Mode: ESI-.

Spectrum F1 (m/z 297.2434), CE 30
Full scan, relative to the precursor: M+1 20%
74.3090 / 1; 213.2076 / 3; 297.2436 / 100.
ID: Best ion formula, uncertain: C18H33O3-. May be an in-source fragment. Retention time: 1.0 min.

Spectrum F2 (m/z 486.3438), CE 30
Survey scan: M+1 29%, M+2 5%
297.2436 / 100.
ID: Best ion formula, uncertain: C26H48NO7-. This scan alone may not settle the call. Retention time: 1.0 min.

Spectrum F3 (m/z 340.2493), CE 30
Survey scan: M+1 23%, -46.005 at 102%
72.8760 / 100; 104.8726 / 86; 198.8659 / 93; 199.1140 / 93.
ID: Best ion formula, uncertain: C19H34NO4-. Another ion of the same compound would help confirm this. Retention time: 1.0 min.

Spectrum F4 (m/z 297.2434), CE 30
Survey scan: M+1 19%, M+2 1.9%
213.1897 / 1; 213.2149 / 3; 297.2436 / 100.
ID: Best ion formula, uncertain: C18H33O3-. May be an in-source fragment. Retention time: 1.1 min.

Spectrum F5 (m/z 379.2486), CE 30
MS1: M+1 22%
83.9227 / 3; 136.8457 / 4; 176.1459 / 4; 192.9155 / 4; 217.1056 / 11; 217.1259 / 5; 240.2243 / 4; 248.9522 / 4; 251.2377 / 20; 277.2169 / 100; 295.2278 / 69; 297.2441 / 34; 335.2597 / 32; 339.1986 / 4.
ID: Best ion formula, uncertain: C22H35O5-. Retention time: 1.1 min.

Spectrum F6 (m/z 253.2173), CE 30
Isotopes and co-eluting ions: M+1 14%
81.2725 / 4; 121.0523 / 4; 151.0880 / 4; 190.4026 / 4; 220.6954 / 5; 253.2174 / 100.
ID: Best ion formula, uncertain: C16H29O2-. May be an in-source fragment. Retention time: 1.1 min.

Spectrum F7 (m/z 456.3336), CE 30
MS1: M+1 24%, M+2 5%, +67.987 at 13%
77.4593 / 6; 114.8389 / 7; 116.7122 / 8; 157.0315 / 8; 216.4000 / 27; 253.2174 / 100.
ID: Best ion formula, uncertain: C25H46NO6-. Retention time: 1.1 min.

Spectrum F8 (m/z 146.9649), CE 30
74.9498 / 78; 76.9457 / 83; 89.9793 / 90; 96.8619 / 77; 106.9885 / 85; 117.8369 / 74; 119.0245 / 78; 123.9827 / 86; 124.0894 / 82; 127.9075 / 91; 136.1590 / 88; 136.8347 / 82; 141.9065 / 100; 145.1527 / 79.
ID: Reads as inorganic or metal-containing ion. Retention time: 1.1 min.

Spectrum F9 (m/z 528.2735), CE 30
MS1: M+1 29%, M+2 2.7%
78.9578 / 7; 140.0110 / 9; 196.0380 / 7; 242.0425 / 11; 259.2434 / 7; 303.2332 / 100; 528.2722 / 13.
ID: Fragment formulas: 303.2332 C20H31O2-, 242.0425 C6H13NO7P-. C26H43NO8P-; most likely C26H44NO8P as [M-H]-. No structure assigned. Likely class: Glycerophospholipids. Retention time: 1.2 min.
Ranked candidates for C26H44NO8P [M-H]-: CCCCCC=CCC=CCC=CCC=CCCCC(=O)OC(COC=O)COP(=O)(O)OCCN (in silico) 0.12; CCCCCC=CCC=CCC=CCC=CCCCC(=O)OCC(COP(=O)(O)OCCN)OC=O (in silico) 0.06; other 0.82

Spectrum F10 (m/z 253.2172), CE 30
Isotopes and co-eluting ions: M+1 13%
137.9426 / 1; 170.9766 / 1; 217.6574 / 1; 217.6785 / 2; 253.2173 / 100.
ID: Composition C16H29O2-; not identified further. May be an in-source fragment. Retention time: 1.2 min.

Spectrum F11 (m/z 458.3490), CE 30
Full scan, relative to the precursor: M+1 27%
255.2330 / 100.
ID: Best ion formula, uncertain: C25H48NO6-. This scan alone may not settle the call. Retention time: 1.2 min.

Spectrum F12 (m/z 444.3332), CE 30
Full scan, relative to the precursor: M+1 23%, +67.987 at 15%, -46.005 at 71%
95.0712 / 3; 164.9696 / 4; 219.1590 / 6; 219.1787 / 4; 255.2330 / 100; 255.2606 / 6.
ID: Best ion formula, uncertain: C24H46NO6-. Retention time: 1.3 min.

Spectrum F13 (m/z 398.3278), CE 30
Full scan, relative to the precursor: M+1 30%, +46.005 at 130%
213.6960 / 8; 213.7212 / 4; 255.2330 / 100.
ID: A weak lead: CAR 16:0, C23H45NO4, [M-H]-. This scan alone may not settle the call. Retention time: 1.3 min.

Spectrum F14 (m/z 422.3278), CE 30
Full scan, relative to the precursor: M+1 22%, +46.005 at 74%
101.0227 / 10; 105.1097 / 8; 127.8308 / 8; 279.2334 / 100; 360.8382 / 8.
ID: C25H44NO4-; most likely C25H45NO4 as [M-H]-. No structure assigned. Likely class: Fatty Acyls. Retention time: 1.3 min.

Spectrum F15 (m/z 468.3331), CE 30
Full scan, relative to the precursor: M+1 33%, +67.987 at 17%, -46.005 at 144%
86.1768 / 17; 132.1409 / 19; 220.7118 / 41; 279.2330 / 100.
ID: Best ion formula, uncertain: C26H46NO6-. Another ion of the same compound would help confirm this. Retention time: 1.3 min.

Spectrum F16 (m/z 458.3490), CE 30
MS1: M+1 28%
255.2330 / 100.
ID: Best ion formula, uncertain: C25H48NO6-. This scan alone may not settle the call. Retention time: 1.3 min.

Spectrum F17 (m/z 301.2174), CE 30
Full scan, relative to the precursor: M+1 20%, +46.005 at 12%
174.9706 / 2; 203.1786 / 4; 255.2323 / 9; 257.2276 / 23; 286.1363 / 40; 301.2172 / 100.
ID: Composition C20H29O2-; not identified further. This scan alone may not settle the call. Retention time: 1.3 min.

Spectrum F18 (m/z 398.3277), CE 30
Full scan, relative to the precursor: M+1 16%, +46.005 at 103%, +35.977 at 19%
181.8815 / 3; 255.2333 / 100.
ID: A weak lead: CAR 16:0, C23H45NO4, [M-H]-. Retention time: 1.3 min.

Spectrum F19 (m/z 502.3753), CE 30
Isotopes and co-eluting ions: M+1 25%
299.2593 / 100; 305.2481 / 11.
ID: Best ion formula, uncertain: C27H52NO7-. Another ion of the same compound would help confirm this. Retention time: 1.3 min.

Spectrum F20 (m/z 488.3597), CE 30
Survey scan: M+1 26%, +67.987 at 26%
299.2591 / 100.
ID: Likely the lipid CAR 18:0;O (C25H49NO5, [M+HCOO]-). Retention time: 1.4 min.

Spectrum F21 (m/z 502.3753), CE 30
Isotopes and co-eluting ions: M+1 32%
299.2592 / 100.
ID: Best ion formula, uncertain: C27H52NO7-. Another ion of the same compound would help confirm this. Retention time: 1.4 min.

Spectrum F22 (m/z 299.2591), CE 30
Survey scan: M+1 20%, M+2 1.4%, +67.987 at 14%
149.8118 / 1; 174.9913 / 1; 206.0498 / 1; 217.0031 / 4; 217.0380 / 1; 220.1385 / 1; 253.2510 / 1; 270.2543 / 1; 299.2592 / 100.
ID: Best ion formula, uncertain: C18H35O3-. May be an in-source fragment. Retention time: 1.4 min.

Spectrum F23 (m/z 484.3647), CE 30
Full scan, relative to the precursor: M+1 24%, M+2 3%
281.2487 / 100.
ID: A weak lead: CAR 18:1, C25H47NO4, [M+CH3COO]-. Another ion of the same compound would help confirm this. Retention time: 1.4 min.

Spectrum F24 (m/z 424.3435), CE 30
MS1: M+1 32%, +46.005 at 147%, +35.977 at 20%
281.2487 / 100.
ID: A weak lead: CAR 18:1, C25H47NO4, [M-H]-. Retention time: 1.4 min.

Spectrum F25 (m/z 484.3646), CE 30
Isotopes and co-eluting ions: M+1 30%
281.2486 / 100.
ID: Best ion formula, uncertain: C27H50NO6-. Retention time: 1.4 min.

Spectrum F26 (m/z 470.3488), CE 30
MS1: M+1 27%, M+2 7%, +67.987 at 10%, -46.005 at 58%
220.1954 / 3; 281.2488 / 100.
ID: Best ion formula, uncertain: C26H48NO6-. Retention time: 1.4 min.

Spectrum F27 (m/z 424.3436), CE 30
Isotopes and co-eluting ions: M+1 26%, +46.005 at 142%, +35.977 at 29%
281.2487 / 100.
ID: C25H46NO4-; most likely C25H47NO4 as [M-H]-. No structure assigned. Retention time: 1.5 min.

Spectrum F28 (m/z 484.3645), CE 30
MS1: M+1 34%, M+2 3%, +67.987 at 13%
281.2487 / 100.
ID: Best ion formula, uncertain: C27H50NO6-. Retention time: 1.5 min.

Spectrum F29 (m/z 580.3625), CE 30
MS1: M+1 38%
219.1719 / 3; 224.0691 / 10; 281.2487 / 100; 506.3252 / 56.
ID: A weak lead: LPC 18:1, C26H52NO7P, [M+CH3COO]-. Retention time: 1.5 min.

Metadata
Source: Homo sapiens
Mass spectrometer: Thermo Q Exactive HF hybrid Orbitrap
Treatment: fatty acid supplementation
Material: iPSC-derived cardiomyocytes
Method: reversed phase C18, negative mode
Mass range: lowmz
Genotype: HADHA knockout
Time: 6 days
Data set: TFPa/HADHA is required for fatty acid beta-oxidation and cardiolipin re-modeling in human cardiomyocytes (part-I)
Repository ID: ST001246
